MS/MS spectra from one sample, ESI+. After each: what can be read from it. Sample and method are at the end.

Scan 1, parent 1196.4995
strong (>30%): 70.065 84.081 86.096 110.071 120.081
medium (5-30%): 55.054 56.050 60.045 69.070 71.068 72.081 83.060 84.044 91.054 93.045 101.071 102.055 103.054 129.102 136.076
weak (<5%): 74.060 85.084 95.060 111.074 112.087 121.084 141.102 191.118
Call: By mass alone: 136.076 C8H10NO+, 129.102 C6H13N2O+, 120.081 C8H10N+, 110.071 C5H8N3+, 103.054 C8H7+, 102.055 C4H8NO2+, 101.071 C4H9N2O+, 93.045 C5H5N2+, 91.054 C7H7+, 86.096 C5H12N+, 84.081 C5H10N+, 84.044 C4H6NO+, 83.060 C4H7N2+, 72.081 C4H10N+, 70.065 C4H8N+, 69.070 C5H9+, 60.045 C2H6NO+, 56.050 C3H6N+, 55.054 C4H7+. Commonly read as 120.081 (phenylalanine immonium), 110.071 (histidine immonium), 86.096 (leucine or isoleucine immonium), though other structures fit. Observed at 4.7 min.

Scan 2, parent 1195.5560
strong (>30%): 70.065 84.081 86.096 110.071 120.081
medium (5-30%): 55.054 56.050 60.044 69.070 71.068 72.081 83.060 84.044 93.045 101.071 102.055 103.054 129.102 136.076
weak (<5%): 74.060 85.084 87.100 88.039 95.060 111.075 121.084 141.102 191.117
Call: By mass alone: 136.076 C8H10NO+, 129.102 C6H13N2O+, 120.081 C8H10N+, 110.071 C5H8N3+, 103.054 C8H7+, 102.055 C4H8NO2+, 101.071 C4H9N2O+, 93.045 C5H5N2+, 86.096 C5H12N+, 84.081 C5H10N+, 84.044 C4H6NO+, 83.060 C4H7N2+, 72.081 C4H10N+, 70.065 C4H8N+, 69.070 C5H9+, 60.044 C2H6NO+, 56.050 C3H6N+, 55.054 C4H7+. Commonly read as 136.076 (tyrosine immonium), 120.081 (phenylalanine immonium), 110.071 (histidine immonium), though other structures fit. Observed at 4.7 min.

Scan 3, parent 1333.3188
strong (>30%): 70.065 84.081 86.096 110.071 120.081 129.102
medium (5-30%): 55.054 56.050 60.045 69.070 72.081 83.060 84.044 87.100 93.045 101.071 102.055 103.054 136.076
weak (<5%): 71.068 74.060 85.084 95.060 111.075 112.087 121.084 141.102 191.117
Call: By mass alone: 136.076 C8H10NO+, 129.102 C6H13N2O+, 120.081 C8H10N+, 110.071 C5H8N3+, 103.054 C8H7+, 102.055 C4H8NO2+, 101.071 C4H9N2O+, 93.045 C5H5N2+, 86.096 C5H12N+, 84.081 C5H10N+, 84.044 C4H6NO+, 83.060 C4H7N2+, 72.081 C4H10N+, 70.065 C4H8N+, 69.070 C5H9+, 60.045 C2H6NO+, 56.050 C3H6N+, 55.054 C4H7+. Commonly read as 136.076 (tyrosine immonium), 120.081 (phenylalanine immonium), 110.071 (histidine immonium), though other structures fit. Observed at 4.7 min.

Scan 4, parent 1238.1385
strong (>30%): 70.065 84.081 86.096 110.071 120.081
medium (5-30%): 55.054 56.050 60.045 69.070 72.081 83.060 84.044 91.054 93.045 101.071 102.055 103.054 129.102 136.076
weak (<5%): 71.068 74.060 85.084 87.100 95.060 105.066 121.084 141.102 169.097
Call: By mass alone: 136.076 C8H10NO+, 129.102 C6H13N2O+, 120.081 C8H10N+, 110.071 C5H8N3+, 103.054 C8H7+, 102.055 C4H8NO2+, 101.071 C4H9N2O+, 93.045 C5H5N2+, 91.054 C7H7+, 86.096 C5H12N+, 84.081 C5H10N+, 84.044 C4H6NO+, 83.060 C4H7N2+, 72.081 C4H10N+, 70.065 C4H8N+, 69.070 C5H9+, 60.045 C2H6NO+, 56.050 C3H6N+, 55.054 C4H7+. Commonly read as 136.076 (tyrosine immonium), 120.081 (phenylalanine immonium), 110.071 (histidine immonium), though other structures fit. Observed at 4.7 min.

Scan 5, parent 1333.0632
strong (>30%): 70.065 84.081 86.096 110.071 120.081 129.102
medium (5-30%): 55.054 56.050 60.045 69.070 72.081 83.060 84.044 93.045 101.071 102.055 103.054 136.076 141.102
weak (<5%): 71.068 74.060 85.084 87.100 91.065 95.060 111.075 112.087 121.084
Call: By mass alone: 141.102 C7H13N2O+, 136.076 C8H10NO+, 129.102 C6H13N2O+, 120.081 C8H10N+, 110.071 C5H8N3+, 103.054 C8H7+, 102.055 C4H8NO2+, 101.071 C4H9N2O+, 93.045 C5H5N2+, 86.096 C5H12N+, 84.081 C5H10N+, 84.044 C4H6NO+, 83.060 C4H7N2+, 72.081 C4H10N+, 70.065 C4H8N+, 69.070 C5H9+, 60.045 C2H6NO+, 56.050 C3H6N+, 55.054 C4H7+. Commonly read as 136.076 (tyrosine immonium), 120.081 (phenylalanine immonium), 110.071 (histidine immonium), though other structures fit. Observed at 4.7 min.

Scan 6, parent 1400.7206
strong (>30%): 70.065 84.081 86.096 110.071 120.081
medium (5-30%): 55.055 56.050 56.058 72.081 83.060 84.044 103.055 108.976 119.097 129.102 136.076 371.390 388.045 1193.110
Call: By mass alone: 136.076 C8H10NO+, 129.102 C6H13N2O+, 120.081 C8H10N+, 110.071 C5H8N3+, 103.055 C8H7+, 86.096 C5H12N+, 84.081 C5H10N+, 84.044 C4H6NO+, 83.060 C4H7N2+, 72.081 C4H10N+, 70.065 C4H8N+, 56.050 C3H6N+, 55.055 C4H7+. Commonly read as 120.081 (phenylalanine immonium), 110.071 (histidine immonium), 86.096 (leucine or isoleucine immonium), though other structures fit. Observed at 4.8 min.

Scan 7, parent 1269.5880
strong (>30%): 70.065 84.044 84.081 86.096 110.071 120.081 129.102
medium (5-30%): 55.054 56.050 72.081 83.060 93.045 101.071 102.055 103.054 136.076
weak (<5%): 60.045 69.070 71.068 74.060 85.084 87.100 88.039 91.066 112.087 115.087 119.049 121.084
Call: By mass alone: 136.076 C8H10NO+, 129.102 C6H13N2O+, 120.081 C8H10N+, 110.071 C5H8N3+, 103.054 C8H7+, 102.055 C4H8NO2+, 101.071 C4H9N2O+, 93.045 C5H5N2+, 86.096 C5H12N+, 84.081 C5H10N+, 84.044 C4H6NO+, 83.060 C4H7N2+, 72.081 C4H10N+, 70.065 C4H8N+, 56.050 C3H6N+, 55.054 C4H7+. Commonly read as 136.076 (tyrosine immonium), 120.081 (phenylalanine immonium), 110.071 (histidine immonium), though other structures fit. Observed at 4.7 min.

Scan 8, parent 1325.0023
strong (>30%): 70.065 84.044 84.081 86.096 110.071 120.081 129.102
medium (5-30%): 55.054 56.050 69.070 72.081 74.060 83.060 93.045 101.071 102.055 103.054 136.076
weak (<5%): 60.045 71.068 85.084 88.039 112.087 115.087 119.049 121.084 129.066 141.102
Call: By mass alone: 136.076 C8H10NO+, 129.102 C6H13N2O+, 120.081 C8H10N+, 110.071 C5H8N3+, 103.054 C8H7+, 102.055 C4H8NO2+, 101.071 C4H9N2O+, 93.045 C5H5N2+, 86.096 C5H12N+, 84.081 C5H10N+, 84.044 C4H6NO+, 83.060 C4H7N2+, 74.060 C3H8NO+, 72.081 C4H10N+, 70.065 C4H8N+, 69.070 C5H9+, 56.050 C3H6N+, 55.054 C4H7+. Commonly read as 136.076 (tyrosine immonium), 120.081 (phenylalanine immonium), 110.071 (histidine immonium), though other structures fit. Observed at 4.8 min.

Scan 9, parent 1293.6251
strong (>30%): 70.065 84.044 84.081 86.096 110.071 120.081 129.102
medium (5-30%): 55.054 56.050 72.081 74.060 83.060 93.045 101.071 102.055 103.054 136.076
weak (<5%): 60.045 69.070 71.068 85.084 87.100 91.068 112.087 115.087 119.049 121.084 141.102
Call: By mass alone: 136.076 C8H10NO+, 129.102 C6H13N2O+, 120.081 C8H10N+, 110.071 C5H8N3+, 103.054 C8H7+, 102.055 C4H8NO2+, 101.071 C4H9N2O+, 93.045 C5H5N2+, 86.096 C5H12N+, 84.081 C5H10N+, 84.044 C4H6NO+, 83.060 C4H7N2+, 74.060 C3H8NO+, 72.081 C4H10N+, 70.065 C4H8N+, 56.050 C3H6N+, 55.054 C4H7+. Commonly read as 136.076 (tyrosine immonium), 120.081 (phenylalanine immonium), 110.071 (histidine immonium), though other structures fit. Observed at 4.7 min.

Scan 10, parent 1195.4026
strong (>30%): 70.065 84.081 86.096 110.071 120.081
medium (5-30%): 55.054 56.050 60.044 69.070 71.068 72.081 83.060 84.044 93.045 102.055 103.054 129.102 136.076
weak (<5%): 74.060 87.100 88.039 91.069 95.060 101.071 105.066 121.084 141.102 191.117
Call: By mass alone: 136.076 C8H10NO+, 129.102 C6H13N2O+, 120.081 C8H10N+, 110.071 C5H8N3+, 103.054 C8H7+, 102.055 C4H8NO2+, 93.045 C5H5N2+, 86.096 C5H12N+, 84.081 C5H10N+, 84.044 C4H6NO+, 83.060 C4H7N2+, 72.081 C4H10N+, 70.065 C4H8N+, 69.070 C5H9+, 60.044 C2H6NO+, 56.050 C3H6N+, 55.054 C4H7+. Commonly read as 136.076 (tyrosine immonium), 120.081 (phenylalanine immonium), 110.071 (histidine immonium), though other structures fit. Observed at 4.7 min.

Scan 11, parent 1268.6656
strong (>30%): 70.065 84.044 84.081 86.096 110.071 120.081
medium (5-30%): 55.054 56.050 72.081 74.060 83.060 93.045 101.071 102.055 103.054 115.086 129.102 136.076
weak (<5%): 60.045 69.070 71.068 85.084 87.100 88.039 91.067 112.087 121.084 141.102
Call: By mass alone: 136.076 C8H10NO+, 129.102 C6H13N2O+, 120.081 C8H10N+, 115.086 C5H11N2O+, 110.071 C5H8N3+, 103.054 C8H7+, 102.055 C4H8NO2+, 101.071 C4H9N2O+, 93.045 C5H5N2+, 86.096 C5H12N+, 84.081 C5H10N+, 84.044 C4H6NO+, 83.060 C4H7N2+, 74.060 C3H8NO+, 72.081 C4H10N+, 70.065 C4H8N+, 56.050 C3H6N+, 55.054 C4H7+. Commonly read as 136.076 (tyrosine immonium), 120.081 (phenylalanine immonium), 110.071 (histidine immonium), though other structures fit. Observed at 4.8 min.

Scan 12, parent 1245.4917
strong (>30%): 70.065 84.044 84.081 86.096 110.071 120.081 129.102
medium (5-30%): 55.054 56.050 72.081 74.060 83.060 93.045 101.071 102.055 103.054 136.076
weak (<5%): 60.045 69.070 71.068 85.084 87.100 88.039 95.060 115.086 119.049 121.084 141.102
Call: By mass alone: 136.076 C8H10NO+, 129.102 C6H13N2O+, 120.081 C8H10N+, 110.071 C5H8N3+, 103.054 C8H7+, 102.055 C4H8NO2+, 101.071 C4H9N2O+, 93.045 C5H5N2+, 86.096 C5H12N+, 84.081 C5H10N+, 84.044 C4H6NO+, 83.060 C4H7N2+, 74.060 C3H8NO+, 72.081 C4H10N+, 70.065 C4H8N+, 56.050 C3H6N+, 55.054 C4H7+. Commonly read as 136.076 (tyrosine immonium), 120.081 (phenylalanine immonium), 110.071 (histidine immonium), though other structures fit. Observed at 4.8 min.

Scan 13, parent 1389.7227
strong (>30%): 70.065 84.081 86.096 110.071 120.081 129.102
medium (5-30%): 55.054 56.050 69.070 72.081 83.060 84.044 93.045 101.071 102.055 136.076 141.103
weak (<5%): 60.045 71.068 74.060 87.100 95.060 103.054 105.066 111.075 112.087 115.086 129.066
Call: Tentative composition C74H95N14O13+. What was isolated is the M+2 isotope of that ion. Confidence 0.53. Observed at 4.7 min.

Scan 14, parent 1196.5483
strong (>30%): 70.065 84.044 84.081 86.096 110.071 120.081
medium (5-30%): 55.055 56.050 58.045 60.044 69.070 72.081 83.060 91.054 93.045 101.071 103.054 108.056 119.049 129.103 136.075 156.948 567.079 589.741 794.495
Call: By mass alone: 136.075 C8H10NO+, 129.103 C6H13N2O+, 120.081 C8H10N+, 110.071 C5H8N3+, 108.056 C5H6N3+, 103.054 C8H7+, 101.071 C4H9N2O+, 93.045 C5H5N2+, 91.054 C7H7+, 86.096 C5H12N+, 84.081 C5H10N+, 84.044 C4H6NO+, 83.060 C4H7N2+, 72.081 C4H10N+, 70.065 C4H8N+, 69.070 C5H9+, 60.044 C2H6NO+, 56.050 C3H6N+, 55.055 C4H7+. Commonly read as 136.075 (tyrosine immonium), 120.081 (phenylalanine immonium), 110.071 (histidine immonium), though other structures fit. Observed at 4.8 min.

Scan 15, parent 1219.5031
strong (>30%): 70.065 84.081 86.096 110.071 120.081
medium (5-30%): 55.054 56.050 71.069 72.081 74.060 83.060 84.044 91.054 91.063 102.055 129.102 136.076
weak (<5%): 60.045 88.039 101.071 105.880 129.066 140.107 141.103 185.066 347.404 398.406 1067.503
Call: By mass alone: 136.076 C8H10NO+, 129.102 C6H13N2O+, 120.081 C8H10N+, 110.071 C5H8N3+, 102.055 C4H8NO2+, 91.054 C7H7+, 86.096 C5H12N+, 84.081 C5H10N+, 84.044 C4H6NO+, 83.060 C4H7N2+, 74.060 C3H8NO+, 72.081 C4H10N+, 70.065 C4H8N+, 56.050 C3H6N+, 55.054 C4H7+. Commonly read as 120.081 (phenylalanine immonium), 110.071 (histidine immonium), 86.096 (leucine or isoleucine immonium), though other structures fit. Observed at 4.8 min.

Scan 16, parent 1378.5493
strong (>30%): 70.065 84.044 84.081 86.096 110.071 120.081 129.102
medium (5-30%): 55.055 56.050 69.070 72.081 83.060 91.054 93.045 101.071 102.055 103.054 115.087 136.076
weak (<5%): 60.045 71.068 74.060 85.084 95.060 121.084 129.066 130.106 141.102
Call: By mass alone: 136.076 C8H10NO+, 129.102 C6H13N2O+, 120.081 C8H10N+, 115.087 C5H11N2O+, 110.071 C5H8N3+, 103.054 C8H7+, 102.055 C4H8NO2+, 101.071 C4H9N2O+, 93.045 C5H5N2+, 91.054 C7H7+, 86.096 C5H12N+, 84.081 C5H10N+, 84.044 C4H6NO+, 83.060 C4H7N2+, 72.081 C4H10N+, 70.065 C4H8N+, 69.070 C5H9+, 56.050 C3H6N+, 55.055 C4H7+. Commonly read as 136.076 (tyrosine immonium), 120.081 (phenylalanine immonium), 110.071 (histidine immonium), though other structures fit. Observed at 4.7 min.

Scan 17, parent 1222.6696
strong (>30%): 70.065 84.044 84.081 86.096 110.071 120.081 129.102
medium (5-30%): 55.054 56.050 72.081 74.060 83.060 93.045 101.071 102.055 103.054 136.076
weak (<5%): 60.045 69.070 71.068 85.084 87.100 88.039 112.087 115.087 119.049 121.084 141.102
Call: By mass alone: 136.076 C8H10NO+, 129.102 C6H13N2O+, 120.081 C8H10N+, 110.071 C5H8N3+, 103.054 C8H7+, 102.055 C4H8NO2+, 101.071 C4H9N2O+, 93.045 C5H5N2+, 86.096 C5H12N+, 84.081 C5H10N+, 84.044 C4H6NO+, 83.060 C4H7N2+, 74.060 C3H8NO+, 72.081 C4H10N+, 70.065 C4H8N+, 56.050 C3H6N+, 55.054 C4H7+. Commonly read as 136.076 (tyrosine immonium), 120.081 (phenylalanine immonium), 110.071 (histidine immonium), though other structures fit. Observed at 4.8 min.

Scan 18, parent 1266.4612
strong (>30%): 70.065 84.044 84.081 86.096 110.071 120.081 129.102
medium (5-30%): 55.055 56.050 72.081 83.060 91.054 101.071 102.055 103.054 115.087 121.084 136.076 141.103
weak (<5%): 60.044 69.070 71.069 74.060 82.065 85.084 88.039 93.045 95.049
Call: By mass alone: 141.103 C7H13N2O+, 136.076 C8H10NO+, 129.102 C6H13N2O+, 120.081 C8H10N+, 115.087 C5H11N2O+, 110.071 C5H8N3+, 103.054 C8H7+, 102.055 C4H8NO2+, 101.071 C4H9N2O+, 91.054 C7H7+, 86.096 C5H12N+, 84.081 C5H10N+, 84.044 C4H6NO+, 83.060 C4H7N2+, 72.081 C4H10N+, 70.065 C4H8N+, 56.050 C3H6N+, 55.055 C4H7+. Commonly read as 136.076 (tyrosine immonium), 120.081 (phenylalanine immonium), 110.071 (histidine immonium), though other structures fit. Observed at 4.8 min.

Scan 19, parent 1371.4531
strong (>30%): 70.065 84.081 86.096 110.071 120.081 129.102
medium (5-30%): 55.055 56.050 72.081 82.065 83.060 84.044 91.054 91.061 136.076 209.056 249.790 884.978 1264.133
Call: By mass alone: 136.076 C8H10NO+, 129.102 C6H13N2O+, 120.081 C8H10N+, 110.071 C5H8N3+, 91.054 C7H7+, 86.096 C5H12N+, 84.081 C5H10N+, 84.044 C4H6NO+, 83.060 C4H7N2+, 82.065 C5H8N+, 72.081 C4H10N+, 70.065 C4H8N+, 56.050 C3H6N+, 55.055 C4H7+. Commonly read as 120.081 (phenylalanine immonium), 110.071 (histidine immonium), 86.096 (leucine or isoleucine immonium), though other structures fit. Observed at 4.7 min.

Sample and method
Species: Mus musculus
Mass spectrometer: Q Exactive
Sample: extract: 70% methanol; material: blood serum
Dataset: BAAT knockout mouse metabolome
Keywords: Mouse, bile acid, BAAT
MassIVE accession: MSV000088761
